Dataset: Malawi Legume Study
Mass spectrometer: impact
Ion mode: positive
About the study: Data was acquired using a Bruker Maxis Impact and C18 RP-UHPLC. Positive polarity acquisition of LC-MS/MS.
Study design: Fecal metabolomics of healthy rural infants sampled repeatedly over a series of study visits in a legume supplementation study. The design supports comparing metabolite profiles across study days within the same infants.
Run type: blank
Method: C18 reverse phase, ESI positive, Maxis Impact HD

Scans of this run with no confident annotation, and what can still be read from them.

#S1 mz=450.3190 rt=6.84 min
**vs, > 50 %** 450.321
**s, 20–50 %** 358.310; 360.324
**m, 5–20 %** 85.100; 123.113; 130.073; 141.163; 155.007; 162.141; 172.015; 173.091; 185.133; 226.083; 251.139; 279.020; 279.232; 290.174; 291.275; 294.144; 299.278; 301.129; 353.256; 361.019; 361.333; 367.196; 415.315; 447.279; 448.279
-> Small ions: 141.163 C10H21+, 85.100 C6H13+.

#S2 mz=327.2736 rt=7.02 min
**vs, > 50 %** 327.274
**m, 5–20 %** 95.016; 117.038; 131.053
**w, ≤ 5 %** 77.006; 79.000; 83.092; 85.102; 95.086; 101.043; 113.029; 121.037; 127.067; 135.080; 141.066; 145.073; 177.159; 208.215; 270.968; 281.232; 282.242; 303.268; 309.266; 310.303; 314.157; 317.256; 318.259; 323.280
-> Neutral losses: C2H6O to 281.232. Small ions: 95.086 C7H11+, 85.102 C6H13+.

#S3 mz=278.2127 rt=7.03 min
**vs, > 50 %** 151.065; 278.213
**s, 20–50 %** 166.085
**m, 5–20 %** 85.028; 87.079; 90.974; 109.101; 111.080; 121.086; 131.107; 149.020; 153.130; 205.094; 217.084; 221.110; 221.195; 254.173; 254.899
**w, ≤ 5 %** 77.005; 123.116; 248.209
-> Ion formula probably C17H28NO2+.

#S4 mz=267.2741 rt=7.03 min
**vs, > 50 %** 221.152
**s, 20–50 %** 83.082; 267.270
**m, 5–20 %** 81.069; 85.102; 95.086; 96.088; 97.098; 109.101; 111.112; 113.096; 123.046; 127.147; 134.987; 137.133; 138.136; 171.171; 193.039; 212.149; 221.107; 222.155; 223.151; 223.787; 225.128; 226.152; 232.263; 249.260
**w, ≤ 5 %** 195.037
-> Not annotated.

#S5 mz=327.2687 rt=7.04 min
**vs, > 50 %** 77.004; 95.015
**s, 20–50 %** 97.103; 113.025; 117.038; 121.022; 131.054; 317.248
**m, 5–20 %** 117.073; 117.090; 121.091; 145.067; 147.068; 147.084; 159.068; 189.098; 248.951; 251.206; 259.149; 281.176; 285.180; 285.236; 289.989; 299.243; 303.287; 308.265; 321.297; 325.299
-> Small ions: 113.025 C5H5O3+.

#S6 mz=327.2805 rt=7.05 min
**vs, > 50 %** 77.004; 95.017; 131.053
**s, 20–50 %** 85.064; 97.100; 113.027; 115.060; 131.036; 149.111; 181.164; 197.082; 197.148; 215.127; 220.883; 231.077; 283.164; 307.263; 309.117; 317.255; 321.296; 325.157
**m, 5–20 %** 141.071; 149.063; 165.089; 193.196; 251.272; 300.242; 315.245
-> Small ions: 141.071 C11H9+, 97.100 C7H13+.

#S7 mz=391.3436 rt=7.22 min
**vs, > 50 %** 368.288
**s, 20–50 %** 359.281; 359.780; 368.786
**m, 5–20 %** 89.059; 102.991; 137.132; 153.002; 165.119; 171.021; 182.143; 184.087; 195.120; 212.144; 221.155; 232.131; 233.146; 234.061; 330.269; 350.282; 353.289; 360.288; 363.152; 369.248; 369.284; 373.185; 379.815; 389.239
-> Small ions: 89.059 C4H9O2+.

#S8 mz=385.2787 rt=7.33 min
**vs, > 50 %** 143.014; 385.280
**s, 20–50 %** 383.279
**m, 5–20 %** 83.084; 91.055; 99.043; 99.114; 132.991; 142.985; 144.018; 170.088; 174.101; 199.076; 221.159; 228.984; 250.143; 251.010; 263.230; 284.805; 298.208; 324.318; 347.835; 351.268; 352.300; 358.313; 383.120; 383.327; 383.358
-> Small ions: 91.055 C7H7+, 83.084 C6H11+.

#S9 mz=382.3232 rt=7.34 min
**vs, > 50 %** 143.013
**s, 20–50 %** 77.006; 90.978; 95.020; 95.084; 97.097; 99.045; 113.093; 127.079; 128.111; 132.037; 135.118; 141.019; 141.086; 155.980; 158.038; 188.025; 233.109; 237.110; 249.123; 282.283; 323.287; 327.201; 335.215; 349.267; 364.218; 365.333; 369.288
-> Small ions: 135.118 C10H15+, 99.045 C5H7O2+.

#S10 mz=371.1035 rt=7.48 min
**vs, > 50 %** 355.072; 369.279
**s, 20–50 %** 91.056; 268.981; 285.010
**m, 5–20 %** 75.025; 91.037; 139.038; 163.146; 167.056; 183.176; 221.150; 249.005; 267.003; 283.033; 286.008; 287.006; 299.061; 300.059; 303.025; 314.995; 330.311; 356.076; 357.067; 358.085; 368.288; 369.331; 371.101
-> Unassigned.

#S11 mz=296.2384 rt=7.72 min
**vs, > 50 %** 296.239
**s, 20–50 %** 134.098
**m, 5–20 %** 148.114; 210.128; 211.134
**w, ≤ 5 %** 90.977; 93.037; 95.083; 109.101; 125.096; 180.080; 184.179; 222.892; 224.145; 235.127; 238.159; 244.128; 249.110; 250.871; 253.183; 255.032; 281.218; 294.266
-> Main product ions: 238.159 C17H20N+, 224.145 C16H18N+, 210.128 C15H16N+, 109.101 C8H13+. Likely formula C21H29N ([M+H]+, ion C21H30N+).

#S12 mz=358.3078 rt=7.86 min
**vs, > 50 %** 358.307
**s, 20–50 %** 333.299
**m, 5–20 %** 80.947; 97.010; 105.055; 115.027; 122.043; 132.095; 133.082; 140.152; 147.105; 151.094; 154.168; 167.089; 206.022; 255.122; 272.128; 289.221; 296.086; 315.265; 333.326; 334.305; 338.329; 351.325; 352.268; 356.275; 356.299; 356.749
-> Ion formula probably C22H41NNaO+. Another ion of the same compound would help confirm this.

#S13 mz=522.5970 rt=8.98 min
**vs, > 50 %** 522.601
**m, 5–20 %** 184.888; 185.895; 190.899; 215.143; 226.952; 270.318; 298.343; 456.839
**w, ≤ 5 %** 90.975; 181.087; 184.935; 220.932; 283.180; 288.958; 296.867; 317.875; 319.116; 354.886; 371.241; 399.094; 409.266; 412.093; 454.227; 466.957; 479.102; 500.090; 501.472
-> Ion formula probably C36H76N+.

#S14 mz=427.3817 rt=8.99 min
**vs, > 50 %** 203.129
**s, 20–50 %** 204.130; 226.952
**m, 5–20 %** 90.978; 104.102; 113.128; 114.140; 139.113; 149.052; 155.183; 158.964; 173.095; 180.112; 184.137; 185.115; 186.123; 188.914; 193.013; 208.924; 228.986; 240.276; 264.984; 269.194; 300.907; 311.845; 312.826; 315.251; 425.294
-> Ion formula probably C26H51O4+. This scan alone may not settle the call.

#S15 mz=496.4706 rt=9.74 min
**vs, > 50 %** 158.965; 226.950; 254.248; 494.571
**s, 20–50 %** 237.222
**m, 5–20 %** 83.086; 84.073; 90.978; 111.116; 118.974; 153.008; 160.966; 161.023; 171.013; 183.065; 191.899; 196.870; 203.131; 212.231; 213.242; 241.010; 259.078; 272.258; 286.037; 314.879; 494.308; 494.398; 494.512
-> Small ions: 111.116 C8H15+, 83.086 C6H11+.
